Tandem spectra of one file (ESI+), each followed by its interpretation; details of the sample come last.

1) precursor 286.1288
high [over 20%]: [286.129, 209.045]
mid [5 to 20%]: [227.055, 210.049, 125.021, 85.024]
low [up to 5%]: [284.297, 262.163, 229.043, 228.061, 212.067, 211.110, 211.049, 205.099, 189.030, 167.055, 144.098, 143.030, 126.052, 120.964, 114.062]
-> Ion formula probably C13H20NO6+. This scan alone may not settle the call. RT 0.5 min.

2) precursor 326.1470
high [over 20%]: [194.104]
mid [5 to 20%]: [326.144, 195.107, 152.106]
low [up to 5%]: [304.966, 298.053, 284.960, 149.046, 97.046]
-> Tentatively CCCNc1nc2c(ncn2C2OC(CO)C(O)C2O)c(=O)[nH]1 or a related isomer (C13H19N5O5, [M+H]+). RT 0.9 min.
Annotated peaks: m/z 326.144 precursor; m/z 194.104 C10H14N2O2+•; m/z 152.106 C9H14NO+

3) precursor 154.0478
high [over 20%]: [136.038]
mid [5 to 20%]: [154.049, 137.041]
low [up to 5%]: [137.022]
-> Ion formula probably C5H9NNaO3+. RT 0.9 min.

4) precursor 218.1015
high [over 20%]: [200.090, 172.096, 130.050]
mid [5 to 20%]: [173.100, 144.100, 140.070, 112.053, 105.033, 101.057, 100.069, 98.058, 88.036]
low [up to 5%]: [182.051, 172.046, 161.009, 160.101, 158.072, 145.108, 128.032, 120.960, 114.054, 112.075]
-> Likely formula C9H15NO5 ([M+H]+, ion C9H16NO5+). This scan alone may not settle the call. RT 0.5 min.
Annotated peaks: m/z 200.090 C9H14NO4+ loss of H2O; m/z 172.096 C8H14NO3+ loss of CH2O2; m/z 144.100 C7H14NO2+ loss of C2H2O3; m/z 140.070 C7H10NO2+ loss of C2H6O3; m/z 130.050 C5H8NO3+ loss of C4H8O2; m/z 112.075 C6H10NO+; m/z 105.033 C7H5O+

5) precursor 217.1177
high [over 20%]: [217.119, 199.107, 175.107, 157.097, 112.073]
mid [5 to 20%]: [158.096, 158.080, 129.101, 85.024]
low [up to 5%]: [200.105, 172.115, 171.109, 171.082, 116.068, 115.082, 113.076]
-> Composition C9H17N2O4+; not identified further. Class: Carboxylic acids and derivatives. This scan alone may not settle the call. RT 0.5 min.
Annotated peaks: m/z 217.119 precursor; m/z 199.107 C9H15N2O3+ loss of H2O; m/z 175.107 C7H15N2O3+ loss of C2H2O; m/z 158.080 C7H12NO3+ loss of C2H5NO; m/z 157.097 C7H13N2O2+ loss of C2H4O2; m/z 129.101 C6H13N2O+ loss of C3H4O3

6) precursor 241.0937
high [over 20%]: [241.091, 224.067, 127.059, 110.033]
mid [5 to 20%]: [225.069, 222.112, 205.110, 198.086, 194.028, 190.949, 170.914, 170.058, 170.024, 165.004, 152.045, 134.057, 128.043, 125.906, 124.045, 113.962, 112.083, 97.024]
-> Composition C9H13N4O4+; not identified further. This scan alone may not settle the call. RT 0.6 min.

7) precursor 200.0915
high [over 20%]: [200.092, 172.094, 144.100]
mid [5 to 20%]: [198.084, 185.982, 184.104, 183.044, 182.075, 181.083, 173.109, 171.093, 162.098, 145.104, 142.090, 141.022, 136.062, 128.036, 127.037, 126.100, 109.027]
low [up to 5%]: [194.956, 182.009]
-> Composition C9H14NO4+; not identified further. This scan alone may not settle the call. RT 0.5 min.

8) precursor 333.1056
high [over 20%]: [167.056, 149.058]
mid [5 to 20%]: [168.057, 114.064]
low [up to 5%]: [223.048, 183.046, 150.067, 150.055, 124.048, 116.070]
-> Reads as metal adduct ion. RT 0.5 min.

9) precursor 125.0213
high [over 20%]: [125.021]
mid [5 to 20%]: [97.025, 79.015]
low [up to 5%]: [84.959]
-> Ion formula probably C4H6NaO3+. Class: Carboxylic acids and derivatives. RT 0.7 min.
Annotated peaks: m/z 125.021 precursor; m/z 97.025 C3H6NaO2+ loss of CO; m/z 79.015 C3H4NaO+ loss of CH2O2
Candidates for C4H6O3 [M+Na]+, with the chance of each: formyl propanoate, CCC(=O)OC=O, p=0.19; C=C(CO)OC=O (in silico), p=0.03; something else, p=0.78

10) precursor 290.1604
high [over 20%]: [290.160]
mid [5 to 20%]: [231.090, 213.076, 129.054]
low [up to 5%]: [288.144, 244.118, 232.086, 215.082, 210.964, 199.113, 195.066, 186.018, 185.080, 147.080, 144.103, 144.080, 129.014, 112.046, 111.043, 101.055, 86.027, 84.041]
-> Likely formula C13H23NO6 ([M+H]+, ion C13H24NO6+). RT 0.8 min.

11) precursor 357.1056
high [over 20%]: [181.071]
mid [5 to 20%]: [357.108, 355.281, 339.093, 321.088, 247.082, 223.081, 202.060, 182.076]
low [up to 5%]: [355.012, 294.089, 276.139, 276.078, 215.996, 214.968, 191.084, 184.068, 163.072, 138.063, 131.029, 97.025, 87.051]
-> Losses from the precursor: H2O to 339.093, C6H8O6 to 181.071. Tentative formulas, best first: C16H16F3N2O4+ (76% of fragment height). RT 0.9 min.

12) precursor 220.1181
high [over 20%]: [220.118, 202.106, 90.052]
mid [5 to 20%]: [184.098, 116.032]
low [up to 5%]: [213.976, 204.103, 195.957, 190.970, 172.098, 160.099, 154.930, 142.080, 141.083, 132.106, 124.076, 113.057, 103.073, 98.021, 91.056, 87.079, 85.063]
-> Composition C9H18NO5+; not identified further. This scan alone may not settle the call. RT 0.9 min.

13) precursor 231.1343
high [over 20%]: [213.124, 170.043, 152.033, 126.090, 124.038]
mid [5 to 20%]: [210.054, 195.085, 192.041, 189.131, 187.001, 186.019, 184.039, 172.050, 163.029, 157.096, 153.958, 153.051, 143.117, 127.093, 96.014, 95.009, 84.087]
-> Ion formula probably C10H19N2O4+. This scan alone may not settle the call. RT 0.8 min.

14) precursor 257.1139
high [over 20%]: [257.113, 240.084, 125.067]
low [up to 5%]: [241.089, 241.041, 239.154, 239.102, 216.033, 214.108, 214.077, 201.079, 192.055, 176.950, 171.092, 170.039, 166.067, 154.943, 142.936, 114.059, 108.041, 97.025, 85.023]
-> Ion formula probably C11H17N2O5+. This scan alone may not settle the call. RT 0.5 min.

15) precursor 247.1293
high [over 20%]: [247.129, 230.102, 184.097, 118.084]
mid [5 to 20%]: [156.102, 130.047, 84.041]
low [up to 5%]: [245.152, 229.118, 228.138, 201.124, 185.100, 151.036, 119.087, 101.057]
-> Composition C10H19N2O5+; not identified further. This scan alone may not settle the call. RT 0.6 min.

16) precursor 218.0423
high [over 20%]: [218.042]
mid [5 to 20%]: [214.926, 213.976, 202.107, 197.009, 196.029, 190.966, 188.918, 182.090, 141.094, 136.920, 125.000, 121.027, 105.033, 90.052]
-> Composition C9H9NNaO4+; not identified further. Another ion of the same compound would help confirm this. RT 1.0 min.

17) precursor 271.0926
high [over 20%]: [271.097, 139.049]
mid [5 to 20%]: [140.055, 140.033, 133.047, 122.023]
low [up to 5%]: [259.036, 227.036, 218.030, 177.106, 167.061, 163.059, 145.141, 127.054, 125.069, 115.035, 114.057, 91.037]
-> Likely formula C11H14N2O6 ([M+H]+, ion C11H15N2O6+). RT 0.5 min.
Annotated peaks: m/z 140.033 C6H6NO3+; m/z 139.049 C6H7N2O2+; m/z 122.023 C6H4NO2+
Candidates for C11H14N2O6 [M+H]+, with the chance of each: 1 Beta-ribofuranosylpyridin-4-one 3-carboxamide, NC(=O)c1cn(C2OC(CO)C(O)C2O)ccc1=O, p=0.13; NC(=O)c1cccn(C2OC(CO)C(O)C2O)c1=O, p=0.06; something else, p=0.81

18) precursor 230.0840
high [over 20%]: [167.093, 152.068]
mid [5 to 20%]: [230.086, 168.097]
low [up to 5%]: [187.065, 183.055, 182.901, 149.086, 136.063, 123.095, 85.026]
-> Likely formula C10H15NO3S ([M+H]+, ion C10H16NO3S+). Class: Pyridines and derivatives. This scan alone may not settle the call. RT 0.6 min.
Annotated peaks: m/z 230.086 precursor; m/z 167.093 C9H13NO2+•

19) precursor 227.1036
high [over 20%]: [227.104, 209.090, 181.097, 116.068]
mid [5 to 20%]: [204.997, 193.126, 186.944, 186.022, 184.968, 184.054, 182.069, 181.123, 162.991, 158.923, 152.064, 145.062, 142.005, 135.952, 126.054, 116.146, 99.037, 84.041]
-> Losses from the precursor: H2O to 209.090, CH2O2 to 181.097. RT 0.9 min.

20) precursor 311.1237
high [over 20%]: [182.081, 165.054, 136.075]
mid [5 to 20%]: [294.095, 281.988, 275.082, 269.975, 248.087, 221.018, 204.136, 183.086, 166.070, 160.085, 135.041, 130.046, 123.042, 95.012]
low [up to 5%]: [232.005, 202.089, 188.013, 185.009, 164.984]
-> Likely Glutamyltyrosine, NC(CCC(=O)NC(Cc1ccc(O)cc1)C(=O)O)C(=O)O or a close isomer (C14H18N2O6, [M+H]+). Class: Carboxylic acids and derivatives. RT 0.8 min.
Annotated peaks: m/z 294.095 C14H16NO6+ loss of NH3; m/z 182.081 C9H12NO3+; m/z 166.070 C5H12NO5+; m/z 165.054 C9H9O3+; m/z 136.075 C8H10NO+; m/z 95.012 C5H3O2+
Candidates for C14H18N2O6 [M+H]+, with the chance of each: Glutamyltyrosine, NC(CCC(=O)NC(Cc1ccc(O)cc1)C(=O)O)C(=O)O, p=0.45; alpha-Glutamyl-Tyrosine, NC(CCC(=O)O)C(=O)NC(Cc1ccc(O)cc1)C(=O)O, p=0.09; NC(CCC(=O)NC(Cc1cccc(O)c1)C(=O)O)C(=O)O (in silico), p=0.03; something else, p=0.43

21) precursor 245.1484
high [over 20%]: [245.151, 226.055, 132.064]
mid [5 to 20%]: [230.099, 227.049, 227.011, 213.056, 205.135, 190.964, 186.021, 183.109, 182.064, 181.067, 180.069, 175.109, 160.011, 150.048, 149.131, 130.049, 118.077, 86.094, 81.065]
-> Ion formula probably C11H21N2O4+. This scan alone may not settle the call. RT 0.6 min.

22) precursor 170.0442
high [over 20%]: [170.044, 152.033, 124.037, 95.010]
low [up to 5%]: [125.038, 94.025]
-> Composition C7H8NO4+; not identified further. RT 0.8 min.

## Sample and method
Species: Homo sapiens
MS platform: maXis
Sample: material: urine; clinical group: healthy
Study: DrugMetabolism
Tags: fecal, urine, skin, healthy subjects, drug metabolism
